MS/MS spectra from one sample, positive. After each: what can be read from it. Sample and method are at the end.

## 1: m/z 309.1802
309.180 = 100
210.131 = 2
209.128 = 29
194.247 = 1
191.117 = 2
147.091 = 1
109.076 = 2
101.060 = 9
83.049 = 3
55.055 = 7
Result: Best ion formula, uncertain: C16H25N2O4+. Observed at 141 s.
Annotated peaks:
- 309.180 precursor
- 209.128 C11H17N2O2+
- 191.117 C11H15N2O+
- 147.091 C9H11N2+
- 109.076 C6H9N2+
- 101.060 C5H9O2+
- 83.049 C5H7O+
- 55.055 C4H7+

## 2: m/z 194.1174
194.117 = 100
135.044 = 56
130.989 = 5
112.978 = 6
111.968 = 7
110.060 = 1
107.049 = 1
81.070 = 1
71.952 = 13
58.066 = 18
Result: Ion C11H16NO2+, likely [M]+ of C11H16NO2; structure open. Observed at 189 s.
Possible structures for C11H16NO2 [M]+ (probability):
- (4-carboxyphenyl)methyl-trimethylazanium, C[N+](C)(C)Cc1ccc(C(=O)O)cc1, p=48%
- (3-carboxyphenyl)methyl-trimethylazanium, C[N+](C)(C)Cc1cccc(C(=O)O)c1, p=3%
- not listed, p=49%
Annotated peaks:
- 194.117 precursor
- 135.044 C8H7O2+
- 58.066 C3H8N+

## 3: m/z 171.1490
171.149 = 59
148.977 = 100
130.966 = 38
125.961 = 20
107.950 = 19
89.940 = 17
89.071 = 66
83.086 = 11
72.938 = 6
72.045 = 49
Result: Best ion formula, uncertain: C9H19N2O+. Observed at 162 s.

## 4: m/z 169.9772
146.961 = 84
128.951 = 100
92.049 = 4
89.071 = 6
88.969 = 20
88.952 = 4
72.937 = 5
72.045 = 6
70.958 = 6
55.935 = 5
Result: Reads as inorganic or metal-containing ion. Observed at 179 s.

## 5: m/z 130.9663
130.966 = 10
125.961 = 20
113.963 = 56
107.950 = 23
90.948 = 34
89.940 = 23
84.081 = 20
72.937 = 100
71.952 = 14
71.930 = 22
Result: Reads as inorganic or metal-containing ion. Observed at 154 s.

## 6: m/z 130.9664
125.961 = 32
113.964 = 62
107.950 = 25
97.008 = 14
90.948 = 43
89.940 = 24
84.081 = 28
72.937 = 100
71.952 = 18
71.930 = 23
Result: Reads as inorganic or metal-containing ion. Observed at 180 s.

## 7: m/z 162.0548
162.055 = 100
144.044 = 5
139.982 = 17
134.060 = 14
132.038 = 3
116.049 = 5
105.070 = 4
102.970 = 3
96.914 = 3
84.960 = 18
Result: Best ion formula, uncertain: C9H8NO2+. Observed at 127 s.

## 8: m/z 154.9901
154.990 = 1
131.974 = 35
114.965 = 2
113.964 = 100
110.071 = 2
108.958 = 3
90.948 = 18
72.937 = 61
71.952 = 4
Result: Reads as inorganic or metal-containing ion. Observed at 151 s.

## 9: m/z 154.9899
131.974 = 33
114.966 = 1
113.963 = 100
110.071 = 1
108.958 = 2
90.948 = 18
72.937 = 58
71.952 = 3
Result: Reads as inorganic or metal-containing ion. Observed at 120 s.

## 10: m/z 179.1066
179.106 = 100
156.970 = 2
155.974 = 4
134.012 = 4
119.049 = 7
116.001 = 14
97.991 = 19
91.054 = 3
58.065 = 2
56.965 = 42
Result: Composition C11H15O2+; not identified further. This scan alone may not settle the call. Observed at 175 s.

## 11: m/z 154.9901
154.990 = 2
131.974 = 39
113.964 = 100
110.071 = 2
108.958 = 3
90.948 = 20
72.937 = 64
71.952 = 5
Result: Reads as inorganic or metal-containing ion. Observed at 189 s.

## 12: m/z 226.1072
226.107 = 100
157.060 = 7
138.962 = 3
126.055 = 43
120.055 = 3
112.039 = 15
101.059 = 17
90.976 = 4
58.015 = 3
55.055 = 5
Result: Best ion formula, uncertain: C11H16NO4+. Observed at 128 s.
Possible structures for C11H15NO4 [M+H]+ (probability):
- 5-(3-hydroxy-2-methyl-4-oxo-1-pyridinyl)pentanoic acid, Cc1c(O)c(=O)ccn1CCCCC(=O)O, p=35%
- not listed, p=65%
Annotated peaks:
- 226.107 precursor
- 126.055 C6H8NO2+
- 112.039 C5H6NO2+
- 101.059 C5H9O2+
- 55.055 C4H7+

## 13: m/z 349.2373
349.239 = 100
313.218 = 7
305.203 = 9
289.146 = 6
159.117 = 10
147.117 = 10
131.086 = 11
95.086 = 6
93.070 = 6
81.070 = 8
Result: Best ion formula, uncertain: C21H33O4+. Observed at 199 s.
Possible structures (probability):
- 5beta-dihydrocorticosterone, CC12CC(O)C3C(CCC4CC(=O)CCC43C)C1CCC2C(=O)CO as [M+H]+, p=13%
- 17alpha,21-Dihydroxypregnenolone, CC12CCC(O)CC1=CCC1C2CCC2(C)C1CCC2(O)C(=O)CO as [M+H]+, p=10%
- CC12CCC(O)CC1CCC1C2C(O)CC2(C)C1CCC2(O)C(=O)CO as [M+H-H2O]+, p=9%
- CC(=O)OC1CCC2C3CC(O)C4CC(=O)CCC4(C)C3CCC12C as [M+H]+, p=5%
- C=C(C)C1CC2(C)C(C)CC(=O)CC2C(OC(=O)CC(C)=CC)C1O as [M+H]+, p=4%
- not listed, p=59%
Annotated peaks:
- 349.239 precursor
- 159.117 C12H15+
- 147.117 C11H15+
- 131.086 C10H11+
- 95.086 C7H11+
- 93.070 C7H9+
- 81.070 C6H9+

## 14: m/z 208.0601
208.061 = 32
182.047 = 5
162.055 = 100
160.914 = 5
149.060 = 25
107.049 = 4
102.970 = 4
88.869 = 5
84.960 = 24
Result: Ion C10H10NO4+, likely [M+H]+ of C10H9NO4; structure open. Observed at 128 s.
Annotated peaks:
- 208.061 precursor
- 162.055 C9H8NO2+
- 149.060 C9H9O2+
- 107.049 C7H7O+

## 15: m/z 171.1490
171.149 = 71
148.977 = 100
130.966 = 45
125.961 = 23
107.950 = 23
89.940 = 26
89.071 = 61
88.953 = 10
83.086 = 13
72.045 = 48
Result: Best ion formula, uncertain: C9H19N2O+. Much of the strong signal is not assigned to this ion. Observed at 198 s.

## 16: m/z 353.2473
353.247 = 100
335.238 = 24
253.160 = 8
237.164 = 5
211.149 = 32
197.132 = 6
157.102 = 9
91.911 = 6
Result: Best ion formula, uncertain: C24H33O2+. Likely class: Steroids and steroid derivatives. Observed at 213 s.
Annotated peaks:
- 353.247 precursor
- 237.164 C18H21+
- 211.149 C16H19+
- 197.132 C15H17+
- 157.102 C12H13+

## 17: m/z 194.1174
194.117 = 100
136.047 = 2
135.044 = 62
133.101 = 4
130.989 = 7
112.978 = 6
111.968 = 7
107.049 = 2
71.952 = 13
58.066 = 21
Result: Ion C11H16NO2+, likely [M]+ of C11H16NO2; structure open. Observed at 210 s.
Possible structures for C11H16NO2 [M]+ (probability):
- (4-carboxyphenyl)methyl-trimethylazanium, C[N+](C)(C)Cc1ccc(C(=O)O)cc1, p=48%
- (3-carboxyphenyl)methyl-trimethylazanium, C[N+](C)(C)Cc1cccc(C(=O)O)c1, p=3%
- not listed, p=49%
Annotated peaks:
- 194.117 precursor
- 135.044 C8H7O2+
- 133.101 C10H13+
- 58.066 C3H8N+

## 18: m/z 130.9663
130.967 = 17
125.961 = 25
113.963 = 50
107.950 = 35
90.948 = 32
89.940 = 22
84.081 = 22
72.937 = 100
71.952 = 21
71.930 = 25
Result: Reads as inorganic or metal-containing ion. Observed at 190 s.

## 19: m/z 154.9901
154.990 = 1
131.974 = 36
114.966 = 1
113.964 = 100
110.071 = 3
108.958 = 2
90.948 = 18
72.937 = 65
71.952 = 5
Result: Reads as inorganic or metal-containing ion. Observed at 167 s.

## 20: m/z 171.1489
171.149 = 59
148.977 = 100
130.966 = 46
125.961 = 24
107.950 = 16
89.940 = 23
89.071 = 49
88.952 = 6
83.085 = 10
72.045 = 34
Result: Best ion formula, uncertain: C9H19N2O+. Much of the strong signal is not assigned to this ion. Observed at 126 s.

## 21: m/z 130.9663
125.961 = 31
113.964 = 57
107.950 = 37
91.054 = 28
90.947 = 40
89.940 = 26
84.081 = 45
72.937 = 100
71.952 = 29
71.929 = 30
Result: Reads as inorganic or metal-containing ion. Observed at 211 s.

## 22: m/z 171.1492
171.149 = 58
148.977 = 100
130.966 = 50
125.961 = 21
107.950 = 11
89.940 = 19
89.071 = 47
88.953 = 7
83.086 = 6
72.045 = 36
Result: Best ion formula, uncertain: C9H19N2O+. Much of the strong signal is not assigned to this ion. Observed at 172 s.

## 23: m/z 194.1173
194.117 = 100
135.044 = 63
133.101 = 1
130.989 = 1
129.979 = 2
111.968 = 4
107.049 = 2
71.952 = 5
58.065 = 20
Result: Tentatively (4-carboxyphenyl)methyl-trimethylazanium, C[N+](C)(C)Cc1ccc(C(=O)O)cc1 (C11H16NO2, [M]+). Observed at 148 s.
Possible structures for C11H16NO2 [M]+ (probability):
- (4-carboxyphenyl)methyl-trimethylazanium, C[N+](C)(C)Cc1ccc(C(=O)O)cc1, p=58%
- (3-carboxyphenyl)methyl-trimethylazanium, C[N+](C)(C)Cc1cccc(C(=O)O)c1, p=6%
- not listed, p=36%
Annotated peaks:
- 194.117 precursor
- 135.044 C8H7O2+
- 58.065 C3H8N+

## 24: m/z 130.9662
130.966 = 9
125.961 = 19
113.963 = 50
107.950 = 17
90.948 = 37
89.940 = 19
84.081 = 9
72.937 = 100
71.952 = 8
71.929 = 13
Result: Reads as inorganic or metal-containing ion. Observed at 122 s.

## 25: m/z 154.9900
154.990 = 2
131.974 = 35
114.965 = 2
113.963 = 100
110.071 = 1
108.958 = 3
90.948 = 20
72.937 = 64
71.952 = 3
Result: Reads as inorganic or metal-containing ion. Observed at 130 s.

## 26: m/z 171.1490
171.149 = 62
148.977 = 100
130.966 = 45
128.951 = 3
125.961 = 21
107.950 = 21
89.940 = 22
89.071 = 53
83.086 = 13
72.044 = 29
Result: Best ion formula, uncertain: C9H19N2O+. Much of the strong signal is not assigned to this ion. Observed at 136 s.

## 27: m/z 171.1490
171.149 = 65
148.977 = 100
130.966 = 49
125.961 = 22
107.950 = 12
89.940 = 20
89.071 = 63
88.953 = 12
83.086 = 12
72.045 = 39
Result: Best ion formula, uncertain: C9H19N2O+. Much of the strong signal is not assigned to this ion. Observed at 209 s.

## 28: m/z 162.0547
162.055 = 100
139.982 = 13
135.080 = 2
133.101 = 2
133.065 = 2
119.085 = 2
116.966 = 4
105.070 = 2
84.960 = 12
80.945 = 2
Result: Best ion formula, uncertain: C9H8NO2+. This scan alone may not settle the call. Observed at 149 s.

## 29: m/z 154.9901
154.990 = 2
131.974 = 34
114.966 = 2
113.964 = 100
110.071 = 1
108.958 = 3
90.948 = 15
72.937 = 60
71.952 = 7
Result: Reads as inorganic or metal-containing ion. Observed at 211 s.

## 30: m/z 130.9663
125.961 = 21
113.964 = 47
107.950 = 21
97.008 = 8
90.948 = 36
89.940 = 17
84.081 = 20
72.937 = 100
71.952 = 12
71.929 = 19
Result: Reads as inorganic or metal-containing ion. Observed at 144 s.

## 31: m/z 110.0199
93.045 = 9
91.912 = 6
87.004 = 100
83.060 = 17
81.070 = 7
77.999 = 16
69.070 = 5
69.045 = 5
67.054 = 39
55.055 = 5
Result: Reads as magnesium adduct ion (MgC2H4N3O+). This scan alone may not settle the call. Observed at 217 s.

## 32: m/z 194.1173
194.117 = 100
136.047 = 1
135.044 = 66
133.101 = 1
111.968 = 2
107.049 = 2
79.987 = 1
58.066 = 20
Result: Tentatively (4-carboxyphenyl)methyl-trimethylazanium, C[N+](C)(C)Cc1ccc(C(=O)O)cc1 (C11H16NO2, [M]+). Observed at 138 s.
Possible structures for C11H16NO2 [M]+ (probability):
- (4-carboxyphenyl)methyl-trimethylazanium, C[N+](C)(C)Cc1ccc(C(=O)O)cc1, p=58%
- (3-carboxyphenyl)methyl-trimethylazanium, C[N+](C)(C)Cc1cccc(C(=O)O)c1, p=6%
- not listed, p=36%
Annotated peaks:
- 194.117 precursor
- 135.044 C8H7O2+
- 58.066 C3H8N+

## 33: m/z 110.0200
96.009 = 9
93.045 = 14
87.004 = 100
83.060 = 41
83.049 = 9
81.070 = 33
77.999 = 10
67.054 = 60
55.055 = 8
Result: Reads as magnesium adduct ion (MgC2H4N3O+). This scan alone may not settle the call. Observed at 181 s.

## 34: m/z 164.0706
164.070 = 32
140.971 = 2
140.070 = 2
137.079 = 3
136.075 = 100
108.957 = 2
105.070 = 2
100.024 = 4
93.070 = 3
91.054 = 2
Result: Composition C9H10NO2+; not identified further. This scan alone may not settle the call. Observed at 200 s.
Annotated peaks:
- 164.070 precursor
- 136.075 C8H10NO+

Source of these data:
Sample origin: Rattus
Acquired on: Q Exactive
Study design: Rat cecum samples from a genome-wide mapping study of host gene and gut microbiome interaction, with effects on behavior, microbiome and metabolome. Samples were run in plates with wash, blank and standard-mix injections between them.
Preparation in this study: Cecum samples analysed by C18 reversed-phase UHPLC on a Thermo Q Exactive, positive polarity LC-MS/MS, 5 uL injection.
Material: cecum
Method: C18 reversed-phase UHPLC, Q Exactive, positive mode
Dataset: SEED - Rat Cecum
Repository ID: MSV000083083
